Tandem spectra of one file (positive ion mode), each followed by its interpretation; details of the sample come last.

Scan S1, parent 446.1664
strong (>30%): 109.0287 [C6H5O2+] 129.0547 [C6H9O3+] 175.0602 [C7H11O5+] 229.0705 [C10H13O6+]
medium (5-30%): 97.0291 [C5H5O2+] 127.0390 [C6H7O3+] 145.0495 [C6H9O4+] 247.0805 [C10H15O7+] 283.0816 [C13H15O7+] 301.0916 [C13H17O8+] 336.2363
weak (<5%): 85.0292 [C4H5O2+] 382.9752
Best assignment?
Best ion formula, uncertain: C19H28NO11+. Estimated probability 0.61. tR 3.7 min.

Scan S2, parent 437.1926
strong (>30%): 140.0708 [C7H10NO2+] 244.0968 [C14H14NO3+] 329.1489 [C18H21N2O4+] 371.1602 [C20H23N2O5+ (loss of CH6O3)] 383.1617 [C21H23N2O5+ (loss of 3 H2O)] 419.1814 [C21H27N2O7+ (loss of H2O)]
medium (5-30%): 242.0813 [C14H12NO3+] 262.1066 [C14H16NO4+] 275.1381 [C15H19N2O3+] 278.1027 [C14H16NO5+] 280.1177 [C14H18NO5+] 317.1493 [C17H21N2O4+] 341.1475 401.1682
Identity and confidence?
Best ion formula, uncertain: C21H29N2O8+. Estimated probability 0.60. tR 3.8 min.

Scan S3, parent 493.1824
strong (>30%): 313.1189 [C15H23KNaO3+] 331.1288 [C15H25KNaO4+] 493.1809 [C21H35KNaO9+ precursor]
medium (5-30%): 336.2914
weak (<5%): 200.0815 336.2552 416.3665 486.5392
What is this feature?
Best ion formula, uncertain: C21H35KNaO9+. Another ion of the same compound would help confirm this. Estimated probability 0.50. tR 3.8 min.

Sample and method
Sample origin: Notocactus
Acquired on: Orbitrap Fusion
Material: leaf
Setting: botanical garden, adult live plants
Project: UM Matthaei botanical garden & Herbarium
